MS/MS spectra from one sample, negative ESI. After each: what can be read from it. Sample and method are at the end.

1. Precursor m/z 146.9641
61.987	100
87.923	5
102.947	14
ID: Reads as inorganic or metal-containing ion. A better scan would help confirm this. Estimated probability 0.78. RT 7.5 min. Energy setting: 30.

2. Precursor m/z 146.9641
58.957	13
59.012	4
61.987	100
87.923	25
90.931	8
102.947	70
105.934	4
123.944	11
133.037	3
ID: Reads as inorganic or metal-containing ion. Estimated probability 0.80. The spectrum may be mixed. RT 5.1 min. Energy setting: 30.

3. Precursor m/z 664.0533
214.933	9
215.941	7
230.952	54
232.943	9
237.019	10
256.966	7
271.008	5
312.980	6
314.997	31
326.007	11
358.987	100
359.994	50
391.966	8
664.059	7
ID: No formula scored well. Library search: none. RT 5.5 min. Energy setting: 30.

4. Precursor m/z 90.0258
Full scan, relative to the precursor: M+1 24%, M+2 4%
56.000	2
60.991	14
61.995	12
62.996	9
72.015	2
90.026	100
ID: Mass differences fit H2O to 72.015, C2H4 to 61.995. No formula scored well. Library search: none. RT 6.0 min. Energy setting: 30.

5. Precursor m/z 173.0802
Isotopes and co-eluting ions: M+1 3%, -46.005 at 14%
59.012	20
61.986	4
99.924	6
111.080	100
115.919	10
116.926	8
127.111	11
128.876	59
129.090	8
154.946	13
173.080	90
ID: Composition C8H13O4-; not identified further. Some main peaks are unassigned, so the spectrum may be mixed. RT 5.3 min. Energy setting: 30.

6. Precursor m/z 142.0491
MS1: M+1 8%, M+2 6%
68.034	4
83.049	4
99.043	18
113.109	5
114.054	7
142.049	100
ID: Mass differences fit CO to 114.054, HNCO to 99.043. No formula scored well. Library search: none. RT 5.7 min. Energy setting: 30.

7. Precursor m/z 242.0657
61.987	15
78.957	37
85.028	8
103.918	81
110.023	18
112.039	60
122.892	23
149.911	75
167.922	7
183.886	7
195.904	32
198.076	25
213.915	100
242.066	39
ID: Tentative composition C10H12NO6-. This spectrum alone may not be enough to confirm it. Some main peaks are unassigned, so the spectrum may be mixed. The spectrum may be mixed. RT 6.8 min. Energy setting: 30.

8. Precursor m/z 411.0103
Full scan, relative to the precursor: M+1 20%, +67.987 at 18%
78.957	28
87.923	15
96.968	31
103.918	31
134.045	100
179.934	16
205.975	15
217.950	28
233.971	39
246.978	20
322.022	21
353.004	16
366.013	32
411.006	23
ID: Reads as inorganic or metal-containing ion. Estimated probability 0.65. RT 8.0 min. Energy setting: 30.

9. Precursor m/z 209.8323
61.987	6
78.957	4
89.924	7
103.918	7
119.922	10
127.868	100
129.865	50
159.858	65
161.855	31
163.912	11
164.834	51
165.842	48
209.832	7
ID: Reads as inorganic or metal-containing ion. Estimated probability 0.80. RT 7.9 min. Energy setting: 30.

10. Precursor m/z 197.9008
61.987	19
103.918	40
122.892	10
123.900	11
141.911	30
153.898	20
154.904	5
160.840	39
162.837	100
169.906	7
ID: Reads as inorganic or metal-containing ion. Estimated probability 0.80. The spectrum may be mixed. RT 5.9 min. Energy setting: 30.

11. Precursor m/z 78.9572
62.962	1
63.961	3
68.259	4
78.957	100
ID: Reads as inorganic or metal-containing ion. A better scan would help confirm this. Estimated probability 0.78. RT 6.6 min. Energy setting: 30.

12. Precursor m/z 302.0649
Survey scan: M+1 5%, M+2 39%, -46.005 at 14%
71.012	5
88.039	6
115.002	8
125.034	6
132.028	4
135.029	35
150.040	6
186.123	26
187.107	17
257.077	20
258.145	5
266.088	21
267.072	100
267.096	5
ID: Tentative composition C10H13ClN5O4-. Some main peaks are unassigned, so the spectrum may be mixed. RT 8.1 min. Energy setting: 30.

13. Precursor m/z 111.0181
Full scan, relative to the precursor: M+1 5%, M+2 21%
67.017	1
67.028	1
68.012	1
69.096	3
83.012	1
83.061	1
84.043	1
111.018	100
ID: Mass differences fit HNCO to 68.012, CO2 to 67.028. No formula scored well. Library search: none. RT 7.4 min. Energy setting: 30.

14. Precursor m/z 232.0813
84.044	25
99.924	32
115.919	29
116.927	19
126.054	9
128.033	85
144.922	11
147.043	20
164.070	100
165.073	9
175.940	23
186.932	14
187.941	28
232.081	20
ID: Tentative composition C9H14NO6-. This spectrum alone may not be enough to confirm it. The spectrum may be mixed. RT 8.2 min. Energy setting: 30.

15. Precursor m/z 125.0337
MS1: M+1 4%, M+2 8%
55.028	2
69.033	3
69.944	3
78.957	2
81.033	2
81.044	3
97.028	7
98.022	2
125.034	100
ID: Mass differences fit HCN to 98.022, CO2 to 81.044. No formula scored well. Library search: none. RT 4.9 min. Energy setting: 30.

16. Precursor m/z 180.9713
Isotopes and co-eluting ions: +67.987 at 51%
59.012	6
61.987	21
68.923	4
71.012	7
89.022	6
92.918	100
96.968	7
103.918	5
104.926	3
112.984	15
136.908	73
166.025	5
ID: Reads as inorganic or metal-containing ion. Estimated probability 0.80. RT 7.5 min. Energy setting: 30.

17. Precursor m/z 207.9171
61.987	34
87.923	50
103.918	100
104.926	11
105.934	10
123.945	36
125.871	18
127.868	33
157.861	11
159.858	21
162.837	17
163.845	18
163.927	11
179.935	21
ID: Reads as inorganic or metal-containing ion. A better scan would help confirm this. Estimated probability 0.78. The spectrum may be mixed. RT 5.9 min. Energy setting: 30.

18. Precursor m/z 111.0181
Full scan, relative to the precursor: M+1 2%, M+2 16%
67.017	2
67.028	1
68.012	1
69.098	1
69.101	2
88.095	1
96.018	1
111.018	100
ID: Mass differences fit HNCO to 68.012, CO2 to 67.028. No formula scored well. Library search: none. RT 5.1 min. Energy setting: 30.

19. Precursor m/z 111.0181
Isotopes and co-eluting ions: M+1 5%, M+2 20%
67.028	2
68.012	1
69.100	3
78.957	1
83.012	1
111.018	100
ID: Mass differences fit HNCO to 68.012, CO2 to 67.028. No formula scored well. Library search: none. RT 5.8 min. Energy setting: 30.

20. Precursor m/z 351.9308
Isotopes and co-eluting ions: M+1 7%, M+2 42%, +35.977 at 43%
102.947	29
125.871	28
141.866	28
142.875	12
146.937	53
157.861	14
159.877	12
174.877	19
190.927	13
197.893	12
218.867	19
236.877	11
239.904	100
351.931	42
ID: Reads as inorganic or metal-containing ion. Estimated probability 0.65. RT 6.7 min. Energy setting: 30.

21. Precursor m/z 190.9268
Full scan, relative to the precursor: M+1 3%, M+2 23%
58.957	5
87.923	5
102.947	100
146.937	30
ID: Reads as inorganic or metal-containing ion. Estimated probability 0.80. RT 7.9 min. Energy setting: 30.

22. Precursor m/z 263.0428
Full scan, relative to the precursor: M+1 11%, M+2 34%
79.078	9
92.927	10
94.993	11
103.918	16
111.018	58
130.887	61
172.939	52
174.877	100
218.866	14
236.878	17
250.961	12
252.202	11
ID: Reads as inorganic or metal-containing ion. Estimated probability 0.80. RT 6.6 min. Energy setting: 30.

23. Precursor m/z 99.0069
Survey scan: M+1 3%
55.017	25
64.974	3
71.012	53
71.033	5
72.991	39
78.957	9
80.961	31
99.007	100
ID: Mass differences fit CO to 71.012, CO2 to 55.017. No formula scored well. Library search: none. RT 7.7 min. Energy setting: 30.

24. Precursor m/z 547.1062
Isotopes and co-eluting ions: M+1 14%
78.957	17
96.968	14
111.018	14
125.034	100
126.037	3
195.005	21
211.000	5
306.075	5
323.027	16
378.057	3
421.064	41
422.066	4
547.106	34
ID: Tentative composition C19H24N4O13P-. RT 8.2 min. Energy setting: 30.

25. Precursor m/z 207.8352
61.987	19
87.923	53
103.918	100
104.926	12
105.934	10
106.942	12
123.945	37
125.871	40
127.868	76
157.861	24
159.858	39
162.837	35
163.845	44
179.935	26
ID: Reads as inorganic or metal-containing ion. Estimated probability 0.80. The spectrum may be mixed. RT 7.7 min. Energy setting: 30.

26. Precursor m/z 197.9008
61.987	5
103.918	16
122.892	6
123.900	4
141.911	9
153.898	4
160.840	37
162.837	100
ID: Reads as inorganic or metal-containing ion. Estimated probability 0.80. The spectrum may be mixed. RT 7.8 min. Energy setting: 30.

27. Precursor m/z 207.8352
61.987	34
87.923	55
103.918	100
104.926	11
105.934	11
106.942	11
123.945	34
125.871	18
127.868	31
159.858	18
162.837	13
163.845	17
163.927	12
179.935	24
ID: Reads as inorganic or metal-containing ion. Estimated probability 0.80. The spectrum may be mixed. RT 5.9 min. Energy setting: 30.

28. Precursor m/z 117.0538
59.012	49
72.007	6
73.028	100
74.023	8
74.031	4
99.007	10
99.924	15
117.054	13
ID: Tentative composition C5H9O3-. Some main peaks are unassigned, so the spectrum may be mixed. The spectrum may be mixed. RT 8.2 min. Energy setting: 30.

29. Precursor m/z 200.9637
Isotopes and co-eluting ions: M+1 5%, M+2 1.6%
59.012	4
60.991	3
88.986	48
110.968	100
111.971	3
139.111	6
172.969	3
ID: Reads as inorganic or metal-containing ion. Estimated probability 0.80. RT 7.5 min. Energy setting: 30.

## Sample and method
Species: Homo sapiens
Study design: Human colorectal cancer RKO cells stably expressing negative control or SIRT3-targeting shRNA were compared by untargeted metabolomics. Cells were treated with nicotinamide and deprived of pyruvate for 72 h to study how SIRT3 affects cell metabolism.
Time: 72 h pyruvate deprivation
Method: negative mode, HSS T3 reversed phase
Treatment: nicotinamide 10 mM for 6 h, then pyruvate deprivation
Genotype: SIRT3 knockdown (shSIRT3)
Strain: RKO
Material: colorectal cancer cells
Dataset: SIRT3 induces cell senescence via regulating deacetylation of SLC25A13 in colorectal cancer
